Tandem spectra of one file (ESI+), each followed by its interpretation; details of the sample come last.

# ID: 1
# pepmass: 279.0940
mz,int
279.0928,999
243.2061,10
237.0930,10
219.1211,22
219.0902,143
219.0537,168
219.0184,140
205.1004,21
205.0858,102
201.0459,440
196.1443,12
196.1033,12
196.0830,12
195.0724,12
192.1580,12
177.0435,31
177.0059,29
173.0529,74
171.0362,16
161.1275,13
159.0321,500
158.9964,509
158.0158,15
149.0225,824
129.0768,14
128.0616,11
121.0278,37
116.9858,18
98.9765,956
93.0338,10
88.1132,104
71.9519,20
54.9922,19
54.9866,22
Ion formula C18H16OP+; adduct and structure open. Some main peaks are unassigned, so the spectrum may be mixed. RT = 1.4 min

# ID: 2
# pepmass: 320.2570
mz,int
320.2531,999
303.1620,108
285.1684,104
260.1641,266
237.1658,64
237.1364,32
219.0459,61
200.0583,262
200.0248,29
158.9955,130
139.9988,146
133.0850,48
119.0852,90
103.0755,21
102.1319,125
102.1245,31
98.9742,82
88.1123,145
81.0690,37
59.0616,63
Ion formula probably C20H34NO2+. A better scan would help confirm this. RT = 1.4 min

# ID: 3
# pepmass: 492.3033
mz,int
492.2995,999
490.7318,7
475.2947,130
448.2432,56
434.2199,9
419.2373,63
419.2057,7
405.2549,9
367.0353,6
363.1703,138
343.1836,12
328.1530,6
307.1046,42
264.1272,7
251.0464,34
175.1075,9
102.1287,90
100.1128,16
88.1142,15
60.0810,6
Small ions: 102.1287 C6H16N+, 100.1128 C6H14N+. RT = 1.4 min

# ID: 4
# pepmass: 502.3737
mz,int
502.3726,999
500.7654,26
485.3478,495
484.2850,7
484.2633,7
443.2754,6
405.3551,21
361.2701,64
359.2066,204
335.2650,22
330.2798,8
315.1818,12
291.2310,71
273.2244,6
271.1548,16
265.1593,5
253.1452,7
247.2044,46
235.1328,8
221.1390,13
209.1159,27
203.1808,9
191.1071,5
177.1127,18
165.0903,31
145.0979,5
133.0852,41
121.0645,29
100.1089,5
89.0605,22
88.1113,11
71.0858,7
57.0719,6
C27H52NO7+; most likely C27H48O7 as [M+NH4]+. No structure assigned. Class: Benzene and substituted derivatives. RT = 1.4 min.
Ranked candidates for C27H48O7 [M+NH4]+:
  CCCCCCC(C)(C)c1ccc(OCCOCCOCCOCCOCCOCCO)cc1: 0.13
  CCCCCCCCCc1ccc(OCCOCCOCCOCCOCCOCCO)cc1: 0.12
  something else: 0.75
Fragment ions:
  m/z 502.3726 C27H52NO7+ (precursor)
  m/z 485.3478 C27H49O7+ (loss of NH3)
  m/z 405.3551 C23H49O5+ (loss of C4H3NO2)
  m/z 359.2066 C18H31O7+ (loss of C9H21N)
  m/z 247.2044 C17H27O+
  m/z 209.1159 C12H17O3+
  m/z 165.0903 C10H13O2+
  m/z 121.0645 C8H9O+

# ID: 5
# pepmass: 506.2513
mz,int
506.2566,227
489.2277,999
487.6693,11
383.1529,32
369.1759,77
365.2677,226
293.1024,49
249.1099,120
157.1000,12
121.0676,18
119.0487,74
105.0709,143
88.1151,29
Ion formula probably C30H36NO6+. RT = 1.4 min.
Fragment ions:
  m/z 506.2566 C30H36NO6+ (precursor)
  m/z 489.2277 C30H33O6+ (loss of NH3)
  m/z 293.1024 C15H17O6+
  m/z 119.0487 C8H7O+
  m/z 105.0709 C8H9+

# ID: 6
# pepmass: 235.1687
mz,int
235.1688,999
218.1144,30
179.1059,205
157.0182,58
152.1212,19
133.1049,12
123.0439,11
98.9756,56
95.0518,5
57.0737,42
C15H23O2+; most likely C15H22O2 as [M+H]+. No structure assigned. RT = 1.4 min.
Ranked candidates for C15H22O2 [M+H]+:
  3,5-Ditert-butyl-4-hydroxybenzaldehyde, CC(C)(C)c1cc(C=O)cc(C(C)(C)C)c1O: 0.36
  3,5-Di-tert-butylsalicylaldehyde, CC(C)(C)c1cc(C=O)c(O)c(C(C)(C)C)c1: 0.04
  something else: 0.60
Fragment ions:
  m/z 235.1688 C15H23O2+ (precursor)
  m/z 179.1059 C11H15O2+ (loss of C4H8)
  m/z 123.0439 C7H7O2+ (loss of C8H16)

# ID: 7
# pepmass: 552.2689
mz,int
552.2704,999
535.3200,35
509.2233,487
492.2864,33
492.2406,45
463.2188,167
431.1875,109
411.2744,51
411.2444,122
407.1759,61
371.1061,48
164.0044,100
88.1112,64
Ion formula probably C26H44NNaO8P+. RT = 1.4 min

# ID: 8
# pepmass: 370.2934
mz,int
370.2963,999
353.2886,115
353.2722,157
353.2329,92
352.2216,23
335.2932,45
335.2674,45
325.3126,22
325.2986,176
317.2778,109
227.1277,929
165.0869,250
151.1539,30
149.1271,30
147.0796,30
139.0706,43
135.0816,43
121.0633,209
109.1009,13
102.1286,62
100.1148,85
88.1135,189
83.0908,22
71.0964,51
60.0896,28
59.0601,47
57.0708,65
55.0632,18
C21H40NO4+; most likely C21H36O4 as [M+NH4]+. No structure assigned. A better scan would help confirm this. RT = 1.6 min.
Ranked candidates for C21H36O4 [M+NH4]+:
  CCCCCCC(C)(C)c1ccc(OCCOCCOCCO)cc1: 0.35
  something else: 0.65
Fragment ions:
  m/z 370.2963 C21H40NO4+ (precursor)
  m/z 227.1277 C12H19O4+ (loss of C9H21N)
  m/z 135.0816 C9H11O+
  m/z 57.0708 C4H9+

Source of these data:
Organism or sample type: Mus musculus
Enos background: +/+
Genotype: db/m
Material: retina
Health: control
Dataset: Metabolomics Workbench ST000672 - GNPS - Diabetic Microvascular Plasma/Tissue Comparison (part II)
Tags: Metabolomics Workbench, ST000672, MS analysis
